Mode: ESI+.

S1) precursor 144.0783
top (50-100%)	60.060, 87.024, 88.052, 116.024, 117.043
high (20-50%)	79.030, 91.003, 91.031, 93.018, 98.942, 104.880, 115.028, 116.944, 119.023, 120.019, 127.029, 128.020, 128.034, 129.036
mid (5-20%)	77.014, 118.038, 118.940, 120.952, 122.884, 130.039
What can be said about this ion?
Tentative composition C8H11NNa+. Another ion of the same compound would help confirm this. Retention 48 s.

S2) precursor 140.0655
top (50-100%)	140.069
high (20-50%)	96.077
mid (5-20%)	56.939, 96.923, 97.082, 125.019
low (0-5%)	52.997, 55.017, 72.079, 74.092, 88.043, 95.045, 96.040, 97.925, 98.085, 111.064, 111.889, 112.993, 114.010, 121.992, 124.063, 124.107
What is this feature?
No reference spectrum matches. No formula scored well. Mass differences fit CO2 to 96.077. Retention 28 s.

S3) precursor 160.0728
top (50-100%)	77.037, 115.052, 130.065
high (20-50%)	51.021, 79.054 [C6H7+ loss of C2H4NNaO], 90.045, 103.050, 117.056, 120.052, 143.072
mid (5-20%)	53.036, 54.030 [CH5NNa+ loss of C7H6O], 58.065 [C3H8N+ loss of C5H3NaO], 60.079, 66.019, 67.027, 71.060, 76.017, 89.036, 90.030 [C4H5NNa+ loss of C4H6O], 91.054 [C7H7+ loss of CH4NNaO], 93.031 [C4H6NaO+ loss of C4H5N], 93.042, 94.027, 101.034, 104.053, 108.050, 116.059, 118.052, 121.049, 122.063, 131.062, 134.001, 134.061, 142.063 [C8H9NNa+ loss of H2O], 158.061
Which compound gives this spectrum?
Tentative composition C8H11NNaO+. This scan alone may not settle the call. (p = 0.68). Retention 36 s.
Structure candidates for C8H11NO [M+Na]+, most likely first: 4-Dimethylaminophenol, CN(C)c1ccc(O)cc1, p=0.11; not listed, p=0.89

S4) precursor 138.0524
top (50-100%)	55.934, 65.038, 79.042, 94.066
high (20-50%)	51.021, 52.030, 53.039 [C4H5+ loss of CH4NNaO2], 66.034 [C4H4N+ loss of CH5NaO2], 78.035 [C5H4N+ loss of H5NaO2], 81.937, 92.050
mid (5-20%)	52.016, 56.048 [C3H6N+ loss of C2H3NaO2], 56.964, 66.046, 67.037, 67.930, 72.937, 73.938, 77.023, 96.044 [C5H6NO+ loss of H3NaO], 108.050, 138.053 [precursor]
low (0-5%)	77.038
Which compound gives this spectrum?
Tentative composition C5H9NNaO2+. This scan alone may not settle the call. (p = 0.68). Retention 15 s.

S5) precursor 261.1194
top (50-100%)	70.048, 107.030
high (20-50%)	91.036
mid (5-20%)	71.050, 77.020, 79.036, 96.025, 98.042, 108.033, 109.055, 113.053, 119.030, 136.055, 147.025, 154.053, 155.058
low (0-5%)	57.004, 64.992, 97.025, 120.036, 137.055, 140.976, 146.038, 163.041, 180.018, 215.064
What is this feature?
Tentative composition C14H17N2O3+. This scan alone may not settle the call. Some main peaks are unassigned, so the spectrum may be mixed. Retention 58 s.

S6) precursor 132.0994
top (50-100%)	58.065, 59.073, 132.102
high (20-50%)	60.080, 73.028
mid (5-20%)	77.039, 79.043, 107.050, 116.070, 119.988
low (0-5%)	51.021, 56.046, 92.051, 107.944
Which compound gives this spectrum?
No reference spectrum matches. No formula scored well. Low-mass fragments fit 116.070 C5H10NO2+, 60.080 C3H10N+, 58.065 C3H8N+. Retention 4 s.

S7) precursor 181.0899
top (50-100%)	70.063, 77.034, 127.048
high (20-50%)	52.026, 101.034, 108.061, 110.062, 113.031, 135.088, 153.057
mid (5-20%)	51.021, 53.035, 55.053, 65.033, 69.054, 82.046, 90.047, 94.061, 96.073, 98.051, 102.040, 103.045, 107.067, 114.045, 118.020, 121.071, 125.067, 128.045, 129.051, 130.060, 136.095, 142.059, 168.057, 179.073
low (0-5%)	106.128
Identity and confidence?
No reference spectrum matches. No formula scored well. Retention 65 s.

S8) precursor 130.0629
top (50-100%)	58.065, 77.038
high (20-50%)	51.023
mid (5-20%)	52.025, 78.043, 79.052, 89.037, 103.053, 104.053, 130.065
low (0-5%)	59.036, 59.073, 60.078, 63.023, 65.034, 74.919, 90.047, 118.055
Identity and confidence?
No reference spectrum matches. No formula scored well. Mass differences fit HCN to 103.053. Low-mass fragments fit 58.065 C3H8N+. Retention 46 s.

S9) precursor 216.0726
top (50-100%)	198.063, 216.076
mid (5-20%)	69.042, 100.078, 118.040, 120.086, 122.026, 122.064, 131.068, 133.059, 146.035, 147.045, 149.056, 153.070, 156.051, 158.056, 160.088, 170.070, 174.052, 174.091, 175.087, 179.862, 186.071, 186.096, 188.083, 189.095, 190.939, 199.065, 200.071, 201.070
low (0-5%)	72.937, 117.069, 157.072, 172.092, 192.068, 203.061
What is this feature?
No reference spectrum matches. No formula scored well. Mass differences fit H2O to 198.063. Retention 40 s.

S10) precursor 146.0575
top (50-100%)	77.035
high (20-50%)	51.020, 65.035, 91.051, 117.052
mid (5-20%)	75.020, 78.039, 90.044, 92.048, 101.034, 118.060
low (0-5%)	52.023, 52.998 [CH2NaO+ loss of C6H7N], 53.033, 63.018, 66.037, 102.030, 103.040, 104.046, 120.040, 146.057 [precursor]
Which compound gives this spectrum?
Ion C7H9NNaO+, likely [M+Na]+ of C7H9NO; structure open. This scan alone may not settle the call. (p = 0.73). Retention 65 s.
Structure candidates for C7H9NO [M+Na]+, most likely first: 2-Acetyl-1-methylpyrrole, CC(=O)c1cccn1C, p=0.07; o-Anisidine, COc1ccccc1N, p=0.04; 4-Ethyl-1H-pyrrole-2-carbaldehyde, CCc1c[nH]c(C=O)c1, p=0.03; not listed, p=0.86

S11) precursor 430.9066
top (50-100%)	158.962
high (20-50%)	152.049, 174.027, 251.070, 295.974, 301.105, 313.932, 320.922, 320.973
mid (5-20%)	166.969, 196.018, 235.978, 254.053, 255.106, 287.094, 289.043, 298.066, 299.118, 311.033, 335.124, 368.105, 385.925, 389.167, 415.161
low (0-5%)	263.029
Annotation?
Reads as inorganic or metal-containing ion. This scan alone may not settle the call. (p = 0.68). Retention 22 s.

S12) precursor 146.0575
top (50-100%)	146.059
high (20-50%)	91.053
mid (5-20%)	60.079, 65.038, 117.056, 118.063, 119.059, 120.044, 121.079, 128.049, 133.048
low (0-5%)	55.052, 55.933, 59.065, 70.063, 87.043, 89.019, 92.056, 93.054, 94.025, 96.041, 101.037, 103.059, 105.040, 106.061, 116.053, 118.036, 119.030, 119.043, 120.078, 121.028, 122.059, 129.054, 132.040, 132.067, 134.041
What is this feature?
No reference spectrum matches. No formula scored well. Mass differences fit CO to 118.063. Low-mass fragments fit 93.054 C3H9O3+. Retention 36 s.

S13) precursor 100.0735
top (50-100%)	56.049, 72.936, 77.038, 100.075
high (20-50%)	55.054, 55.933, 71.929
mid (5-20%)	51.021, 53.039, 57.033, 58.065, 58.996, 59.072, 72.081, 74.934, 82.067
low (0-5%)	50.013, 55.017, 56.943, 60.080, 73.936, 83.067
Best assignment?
Ion C5H10NO+, likely [M+H]+ of C5H9NO; structure open. Retention 44 s.

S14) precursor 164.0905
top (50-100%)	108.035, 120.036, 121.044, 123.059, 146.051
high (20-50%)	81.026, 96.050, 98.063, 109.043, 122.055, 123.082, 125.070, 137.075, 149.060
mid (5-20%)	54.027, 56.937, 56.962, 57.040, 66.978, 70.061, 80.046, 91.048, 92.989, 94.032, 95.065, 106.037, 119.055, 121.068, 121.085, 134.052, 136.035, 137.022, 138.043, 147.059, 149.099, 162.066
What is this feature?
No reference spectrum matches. No formula scored well. Mass differences fit HNCO to 121.085. Low-mass fragments fit 121.085 C5H13O3+. Retention 34 s.

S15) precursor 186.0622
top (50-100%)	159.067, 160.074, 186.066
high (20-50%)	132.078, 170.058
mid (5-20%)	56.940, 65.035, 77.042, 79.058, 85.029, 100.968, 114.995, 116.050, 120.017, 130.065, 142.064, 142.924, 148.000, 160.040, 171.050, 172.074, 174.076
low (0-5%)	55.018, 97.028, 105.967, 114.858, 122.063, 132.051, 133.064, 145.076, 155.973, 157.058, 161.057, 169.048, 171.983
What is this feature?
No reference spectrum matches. No formula scored well. Low-mass fragments fit 55.018 C3H3O+. Retention 47 s.

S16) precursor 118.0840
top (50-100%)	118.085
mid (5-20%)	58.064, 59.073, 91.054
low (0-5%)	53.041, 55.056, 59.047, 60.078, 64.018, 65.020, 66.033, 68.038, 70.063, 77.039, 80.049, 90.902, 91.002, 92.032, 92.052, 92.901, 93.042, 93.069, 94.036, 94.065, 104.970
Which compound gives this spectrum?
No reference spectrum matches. No formula scored well. Mass differences fit C2H4O2 to 58.064. Low-mass fragments fit 59.047 C3H7O+, 58.064 C3H8N+. Retention 46 s.

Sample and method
Sample origin: Antarctic bacteria
MS platform: Agilent QTOF
Treatment: untreated control
Medium: ISP2
Project: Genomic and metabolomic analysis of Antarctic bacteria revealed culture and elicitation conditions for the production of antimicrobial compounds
Keywords: Metabolome, Antarctic, Bacteria
